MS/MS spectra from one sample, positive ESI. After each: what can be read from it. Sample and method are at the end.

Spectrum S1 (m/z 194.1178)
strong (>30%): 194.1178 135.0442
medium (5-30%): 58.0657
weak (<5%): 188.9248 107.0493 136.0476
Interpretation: Tentatively (4-carboxyphenyl)methyl-trimethylazanium, C[N+](C)(C)Cc1ccc(C(=O)O)cc1 (C11H16NO2, [M]+). RT 2 s.
Ranked candidates for C11H16NO2 [M]+: (4-carboxyphenyl)methyl-trimethylazanium, C[N+](C)(C)Cc1ccc(C(=O)O)cc1, p=0.58 | (3-carboxyphenyl)methyl-trimethylazanium, C[N+](C)(C)Cc1cccc(C(=O)O)c1, p=0.06 | other, p=0.36
Annotated peaks: 58.0657 C3H8N+ | 107.0493 C7H7O+ loss of C4H9NO | 135.0442 C8H7O2+ loss of C3H9N | 194.1178 C11H16NO2+ (precursor)

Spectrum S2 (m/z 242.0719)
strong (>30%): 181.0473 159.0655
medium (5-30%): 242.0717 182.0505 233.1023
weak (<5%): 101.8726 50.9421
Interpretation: Likely triacetin, CC(=O)OCC(COC(C)=O)OC(C)=O (C9H14O6, [M+Na]+). Likely class: Glycerolipids. The selected precursor is its M+1 isotope peak. RT 4 s.

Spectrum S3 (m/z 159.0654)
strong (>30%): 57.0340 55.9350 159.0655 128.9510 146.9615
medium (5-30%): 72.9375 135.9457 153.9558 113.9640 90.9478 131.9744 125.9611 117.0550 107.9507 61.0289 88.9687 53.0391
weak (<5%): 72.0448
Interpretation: Ion formula probably C7H11O4+. Some main peaks are unassigned, so the spectrum may be mixed. RT 11 s.

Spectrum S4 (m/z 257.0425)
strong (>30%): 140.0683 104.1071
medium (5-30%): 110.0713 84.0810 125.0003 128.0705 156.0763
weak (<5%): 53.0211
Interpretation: Ion formula probably C7H14O8P+. Another ion of the same compound would help confirm this. Some main peaks are unassigned, so the spectrum may be mixed. RT 12 s.

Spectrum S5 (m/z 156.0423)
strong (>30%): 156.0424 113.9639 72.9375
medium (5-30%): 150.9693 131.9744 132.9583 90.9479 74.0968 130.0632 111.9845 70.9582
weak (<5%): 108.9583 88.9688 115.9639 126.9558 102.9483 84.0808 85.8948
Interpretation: Likely inorganic or metal-containing ion. A better scan would help confirm this. RT 3 s.

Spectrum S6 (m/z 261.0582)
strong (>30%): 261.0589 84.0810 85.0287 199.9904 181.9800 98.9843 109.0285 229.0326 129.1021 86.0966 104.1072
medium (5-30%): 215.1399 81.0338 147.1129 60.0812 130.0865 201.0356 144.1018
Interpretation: Losses from the precursor: CH4O to 229.0326. By mass alone: 109.0285 C6H5O2+, 85.0287 C4H5O2+, 81.0338 C5H5O+, 60.0812 C3H10N+. Often a marker: 85.0287 (the acylcarnitine marker); isomers are possible. RT 18 s.

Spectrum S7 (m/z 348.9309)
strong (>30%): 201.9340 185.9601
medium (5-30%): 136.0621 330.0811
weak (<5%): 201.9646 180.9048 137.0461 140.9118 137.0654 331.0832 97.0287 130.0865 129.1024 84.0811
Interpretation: Likely inorganic or metal-containing ion. RT 15 s.

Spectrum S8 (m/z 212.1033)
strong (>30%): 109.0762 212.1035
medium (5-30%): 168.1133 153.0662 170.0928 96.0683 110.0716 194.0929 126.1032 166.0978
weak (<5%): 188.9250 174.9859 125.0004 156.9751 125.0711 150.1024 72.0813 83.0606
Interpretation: Likely N-Acetyl-3-methylhistidine, CC(=O)NC(Cc1cncn1C)C(=O)O (C9H13N3O3, [M+H]+). Likely class: Carboxylic acids and derivatives. RT 13 s.
Ranked candidates for C9H13N3O3 [M+H]+: N-Acetyl-3-methylhistidine, CC(=O)NC(Cc1cncn1C)C(=O)O, p=0.71 | N-Acetyl-1-methyl-histidine, CC(=O)NC(Cc1cn(C)cn1)C(=O)O, p=0.07 | other, p=0.22
Annotated peaks: 109.0762 C6H9N2+ | 110.0716 C5H8N3+ histidine immonium | 126.1032 C6H12N3+ loss of C3H2O3 | 153.0662 C7H9N2O2+ loss of C2H5NO | 166.0978 C8H12N3O+ loss of CH2O2 | 168.1133 C8H14N3O+ loss of CO2 | 170.0928 C7H12N3O2+ loss of C2H2O | 194.0929 C9H12N3O2+ loss of H2O | 212.1035 C9H14N3O3+ (precursor)

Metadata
Sample origin: Mus musculus
Mass spectrometer: Q Exactive
Study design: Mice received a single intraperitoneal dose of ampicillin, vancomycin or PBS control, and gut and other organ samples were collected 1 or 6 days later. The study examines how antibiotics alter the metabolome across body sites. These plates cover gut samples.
Sample metadata: material: esophagus; extract: methanol-water (1:1); method: reverse phase C18, positive ESI, Q Exactive
Project: ABX 3D Mouse Plates 1-16
